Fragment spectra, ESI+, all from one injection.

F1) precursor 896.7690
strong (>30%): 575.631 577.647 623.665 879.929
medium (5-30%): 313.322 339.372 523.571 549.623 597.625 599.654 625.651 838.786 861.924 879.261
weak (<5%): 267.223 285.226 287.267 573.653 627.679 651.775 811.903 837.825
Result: Ion formula probably C57H102NO6+. Retention 69.9 min.

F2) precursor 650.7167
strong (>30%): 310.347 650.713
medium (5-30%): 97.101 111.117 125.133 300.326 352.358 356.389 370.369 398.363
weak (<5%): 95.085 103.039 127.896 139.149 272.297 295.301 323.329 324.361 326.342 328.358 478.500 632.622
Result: Likely inorganic or metal-containing ion. This scan alone may not settle the call. Retention 70.2 min.

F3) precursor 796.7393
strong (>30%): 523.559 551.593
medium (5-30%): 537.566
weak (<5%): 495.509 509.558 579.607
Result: Ion formula C49H98NO6+; adduct and structure open. This scan alone may not settle the call. Some main peaks are unassigned, so the spectrum may be mixed. Retention 70.5 min.

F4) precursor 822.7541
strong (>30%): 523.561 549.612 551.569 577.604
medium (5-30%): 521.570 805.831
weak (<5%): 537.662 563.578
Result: Ion formula C51H100NO6+; adduct and structure open. This scan alone may not settle the call. Some main peaks are unassigned, so the spectrum may be mixed. Retention 70.6 min.

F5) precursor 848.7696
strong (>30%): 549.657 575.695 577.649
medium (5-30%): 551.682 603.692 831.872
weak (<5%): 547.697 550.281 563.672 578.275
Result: Ion formula C53H102NO6+; adduct and structure open. This scan alone may not settle the call. Retention 70.6 min.

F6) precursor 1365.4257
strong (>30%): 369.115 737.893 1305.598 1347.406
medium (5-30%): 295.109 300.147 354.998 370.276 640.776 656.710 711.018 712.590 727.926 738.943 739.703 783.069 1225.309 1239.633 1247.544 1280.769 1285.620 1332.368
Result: Likely siloxane background ion. This scan alone may not settle the call. Retention 70.8 min.

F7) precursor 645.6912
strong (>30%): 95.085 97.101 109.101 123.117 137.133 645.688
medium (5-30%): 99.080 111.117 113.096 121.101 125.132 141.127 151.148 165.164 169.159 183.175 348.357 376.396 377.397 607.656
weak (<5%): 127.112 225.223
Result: Ion formula probably C45H89O+. Retention 70.9 min.
Peak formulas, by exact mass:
  95.085 = C7H11+
  97.101 = C7H13+
  99.080 = C6H11O+
  109.101 = C8H13+
  111.117 = C8H15+
  113.096 = C7H13O+
  121.101 = C9H13+
  123.117 = C9H15+
  125.132 = C9H17+
  127.112 = C8H15O+
  137.133 = C10H17+
  141.127 = C9H17O+
  151.148 = C11H19+
  165.164 = C12H21+
  169.159 = C11H21O+
  183.175 = C12H23O+
  645.688 = C45H89O+ precursor

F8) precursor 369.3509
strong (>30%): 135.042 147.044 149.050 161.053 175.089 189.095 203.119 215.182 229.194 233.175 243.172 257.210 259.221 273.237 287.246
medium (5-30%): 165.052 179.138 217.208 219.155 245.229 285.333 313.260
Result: Ion formula C27H45+; adduct and structure open. This scan alone may not settle the call. Some main peaks are unassigned, so the spectrum may be mixed. Retention 71.3 min.

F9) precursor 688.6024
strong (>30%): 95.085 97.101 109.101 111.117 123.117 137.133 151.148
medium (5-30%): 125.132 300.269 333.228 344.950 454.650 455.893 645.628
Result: Ion formula probably C47H78NO2+. Retention 71.5 min.
Peak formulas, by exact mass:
  95.085 = C7H11+
  97.101 = C7H13+
  109.101 = C8H13+
  111.117 = C8H15+
  123.117 = C9H15+
  125.132 = C9H17+
  137.133 = C10H17+
  151.148 = C11H19+
  300.269 = C21H34N+

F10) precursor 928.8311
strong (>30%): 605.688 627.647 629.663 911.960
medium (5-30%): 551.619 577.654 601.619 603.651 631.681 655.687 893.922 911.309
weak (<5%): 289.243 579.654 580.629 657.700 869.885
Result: Ion formula C59H110NO6+; adduct and structure open. Retention 71.7 min.

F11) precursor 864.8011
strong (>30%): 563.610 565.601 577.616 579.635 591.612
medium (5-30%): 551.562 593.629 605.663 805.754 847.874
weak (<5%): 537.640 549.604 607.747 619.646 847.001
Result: Ion formula probably C54H106NO6+. Retention 71.8 min.

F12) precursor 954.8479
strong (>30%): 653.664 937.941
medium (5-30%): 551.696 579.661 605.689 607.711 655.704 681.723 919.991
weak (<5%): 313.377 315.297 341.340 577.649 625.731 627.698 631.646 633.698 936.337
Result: Ion formula probably C61H112NO6+. This scan alone may not settle the call. Retention 71.9 min.

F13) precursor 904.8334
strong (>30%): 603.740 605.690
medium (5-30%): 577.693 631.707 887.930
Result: Ion formula probably C57H110NO6+. Retention 72.0 min.

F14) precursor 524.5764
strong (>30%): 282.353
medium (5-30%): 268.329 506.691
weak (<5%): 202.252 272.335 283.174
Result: Ion formula probably C35H74NO+. Some main peaks are unassigned, so the spectrum may be mixed. Retention 72.0 min.

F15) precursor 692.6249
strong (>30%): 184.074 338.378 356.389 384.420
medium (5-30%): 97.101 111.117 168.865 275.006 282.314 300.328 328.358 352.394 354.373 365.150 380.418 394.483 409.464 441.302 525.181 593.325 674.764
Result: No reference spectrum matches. No confident formula. By mass alone: 111.117 C8H15+, 97.101 C7H13+. Retention 72.2 min.

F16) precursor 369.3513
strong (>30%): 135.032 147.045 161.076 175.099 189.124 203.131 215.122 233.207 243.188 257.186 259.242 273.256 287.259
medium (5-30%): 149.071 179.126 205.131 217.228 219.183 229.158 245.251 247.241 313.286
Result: Ion formula C27H45+; adduct and structure open. This scan alone may not settle the call. Some main peaks are unassigned, so the spectrum may be mixed. Retention 72.3 min.

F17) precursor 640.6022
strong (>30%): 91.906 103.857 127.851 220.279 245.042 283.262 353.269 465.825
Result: Ion formula probably C43H78NO2+. This scan alone may not settle the call. Retention 72.6 min.

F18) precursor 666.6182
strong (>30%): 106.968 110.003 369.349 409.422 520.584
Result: Ion formula probably C45H80NO2+. Retention 72.6 min.

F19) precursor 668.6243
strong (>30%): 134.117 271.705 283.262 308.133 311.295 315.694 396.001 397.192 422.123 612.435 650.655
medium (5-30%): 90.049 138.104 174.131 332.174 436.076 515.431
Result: Ion formula probably C45H80NO2+. What was isolated is the M+2 isotope of that ion. Retention 72.8 min.

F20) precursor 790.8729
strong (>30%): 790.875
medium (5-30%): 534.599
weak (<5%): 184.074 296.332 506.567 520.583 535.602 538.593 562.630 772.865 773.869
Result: [M+H]+ of C54H111NO; a weak lead is N,N-dioctadecyloctadecan-1-amine oxide, CCCCCCCCCCCCCCCCCC[N+]([O-])(CCCCCCCCCCCCCCCCCC)CCCCCCCCCCCCCCCCCC or something close to it. Retention 72.9 min.
Candidates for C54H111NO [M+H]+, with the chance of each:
  N,N-dioctadecyloctadecan-1-amine oxide, CCCCCCCCCCCCCCCCCC[N+]([O-])(CCCCCCCCCCCCCCCCCC)CCCCCCCCCCCCCCCCCC: 0.60
  none of these: 0.40
Peak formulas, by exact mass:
  296.332 = C20H42N+
  506.567 = C35H72N+
  520.583 = C36H74N+
  534.599 = C37H76N+
  538.593 = C36H76NO+
  562.630 = C39H80N+
  772.865 = C54H110N+ (loss of H2O)
  790.875 = C54H112NO+ precursor

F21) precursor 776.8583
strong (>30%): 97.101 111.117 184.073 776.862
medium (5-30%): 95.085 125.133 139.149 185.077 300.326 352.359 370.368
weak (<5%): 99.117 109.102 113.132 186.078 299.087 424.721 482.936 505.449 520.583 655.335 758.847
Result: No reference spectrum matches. No confident formula. By mass alone: 139.149 C10H19+, 125.133 C9H17+, 111.117 C8H15+, 97.101 C7H13+, 95.085 C7H11+. Retention 72.9 min.

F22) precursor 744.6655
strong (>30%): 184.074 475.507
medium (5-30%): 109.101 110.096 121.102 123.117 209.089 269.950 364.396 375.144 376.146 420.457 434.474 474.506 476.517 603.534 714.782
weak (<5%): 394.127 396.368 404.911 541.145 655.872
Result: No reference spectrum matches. No confident formula. By mass alone: 123.117 C9H15+, 121.102 C9H13+, 110.096 C7H12N+, 109.101 C8H13+. Retention 73.0 min.

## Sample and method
Species: Homo sapiens
MS platform: LTQ Orbitrap Velos
Sample: material: primary lung fibroblasts; treatment: icMERS-CoV infection; time: 0 h; method: lipidomics LC-MS/MS, positive mode, HSS T3, LTQ Orbitrap Velos
Study: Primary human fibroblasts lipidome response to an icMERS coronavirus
